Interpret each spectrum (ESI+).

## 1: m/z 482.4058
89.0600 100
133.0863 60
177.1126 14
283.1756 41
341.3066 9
Ion C25H56NO7+, likely [M+NH4]+ of C25H52O7; structure open. Likely class: Organooxygen compounds. (p = 0.88). Elutes at 7.4 min.
Annotated peaks: 283.1756 = C12H27O7+
Chance of each structure for C25H52O7 [M+NH4]+: CCCCCCCCCCCCCOCCOCCOCCOCCOCCOCCO, p=0.27 | CCCCCCCCCCCC(C)OCCOCCOCCOCCOCCOCCO (in silico), p=0.08 | other, p=0.65

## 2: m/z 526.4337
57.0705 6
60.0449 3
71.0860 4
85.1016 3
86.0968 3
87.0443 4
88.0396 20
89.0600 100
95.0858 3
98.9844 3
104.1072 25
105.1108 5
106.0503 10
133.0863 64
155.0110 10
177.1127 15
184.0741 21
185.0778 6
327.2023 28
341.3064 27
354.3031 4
Tentative composition C27H60NO8+. (p = 0.80). Elutes at 7.4 min.
Annotated peaks: 57.0705 = C4H9+ | 71.0860 = C5H11+ | 184.0741 = C9H12O4+• | 327.2023 = C14H31O8+

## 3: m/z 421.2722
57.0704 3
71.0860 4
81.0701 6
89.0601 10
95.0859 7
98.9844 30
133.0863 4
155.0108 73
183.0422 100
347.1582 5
Tentative composition C21H42O6P+. This scan alone may not settle the call. (p = 0.72). Elutes at 7.4 min.
Annotated peaks: 81.0701 = C6H9+ | 95.0859 = C7H11+ | 98.9844 = H4O4P+ | 155.0108 = C3H8O5P+ | 183.0422 = C5H12O5P+
Chance of each structure for C21H41O6P [M+H]+: CPA(18:0/0:0), CCCCCCCCCCCCCCCCCC(=O)OCC1COP(=O)(O)O1, p=0.26 | other, p=0.74

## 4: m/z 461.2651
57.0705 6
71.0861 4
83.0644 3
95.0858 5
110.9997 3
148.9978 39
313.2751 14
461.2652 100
Tentatively CCCCCCCCCCCCCCCC(=O)OCC(O)COP(=O)(O)OCC or a related isomer (C21H43O7P, [M+Na]+). Likely class: Glycerophospholipids. (p = 0.53). Elutes at 7.4 min.
Annotated peaks: 57.0705 = C4H9+ | 71.0861 = C5H11+ | 95.0858 = C7H11+ | 148.9978 = C2H7NaO4P+ | 313.2751 = C19H37O3+ | 461.2652 = precursor
Chance of each structure for C21H43O7P [M+Na]+: CCCCCCCCCCCCCCCC(=O)OCC(O)COP(=O)(O)OCC, p=0.53 | CCCCCCCCCCCCCCCC(=O)OCC(O)COP(=O)(OC)OC, p=0.24 | other, p=0.23

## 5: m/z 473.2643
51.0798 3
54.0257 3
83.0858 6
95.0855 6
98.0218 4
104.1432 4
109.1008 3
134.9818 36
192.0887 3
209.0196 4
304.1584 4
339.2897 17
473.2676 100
Tentatively CCCCCCCCC=CCCCCCCCC(=O)OCC(O)COP(=O)(O)OC or a related isomer (C22H43O7P, [M+Na]+). (p = 0.52). Elutes at 7.4 min.
Annotated peaks: 83.0858 = C6H11+ | 95.0855 = C7H11+ | 109.1008 = C8H13+ | 134.9818 = CH5NaO4P+ | 209.0196 = C4H11NaO6P+ | 339.2897 = C21H39O3+ | 473.2676 = precursor
Chance of each structure for C22H43O7P [M+Na]+: CCCCCCCCC=CCCCCCCCC(=O)OCC(O)COP(=O)(O)OC, p=0.52 | CCCCCCCCC=CCCCCCCCC(=O)OC(CO)COP(=O)(O)OC, p=0.08 | other, p=0.40

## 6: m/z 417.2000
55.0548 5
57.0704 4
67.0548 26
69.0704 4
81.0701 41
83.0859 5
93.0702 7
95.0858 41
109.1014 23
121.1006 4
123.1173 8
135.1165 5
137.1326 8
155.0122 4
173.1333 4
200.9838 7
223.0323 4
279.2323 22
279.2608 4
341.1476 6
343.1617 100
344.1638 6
Low-mass fragments fit 137.1326 C10H17+, 123.1173 C9H15+, 109.1014 C8H13+, 95.0858 C7H11+, 93.0702 C7H9+, 83.0859 C6H11+, 81.0701 C6H9+, 67.0548 C5H7+, 55.0548 C4H7+. Elutes at 7.4 min.

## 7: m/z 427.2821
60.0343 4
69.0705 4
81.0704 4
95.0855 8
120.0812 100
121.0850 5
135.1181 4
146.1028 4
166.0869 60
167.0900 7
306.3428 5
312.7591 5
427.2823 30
Low-mass fragments fit 120.0812 C8H10N+, 95.0855 C7H11+. Commonly read as 120.0812 (phenylalanine immonium), though other structures fit. Elutes at 7.5 min.

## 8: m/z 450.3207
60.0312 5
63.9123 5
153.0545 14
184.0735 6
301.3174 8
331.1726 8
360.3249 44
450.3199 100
Tentative composition C24H45NNaO5+. This scan alone may not settle the call. (p = 0.69). Elutes at 7.5 min.
Annotated peaks: 153.0545 = C8H9O3+ | 360.3249 = C22H43NNaO+ (C2H2O4 lost) | 450.3199 = precursor

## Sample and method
Organism: Mus musculus
Instrument: Q Exactive
Material: ileum
Method: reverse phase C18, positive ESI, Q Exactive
Extract: methanol-water (1:1)
Title: ABX 3D Mouse Plates 1-16
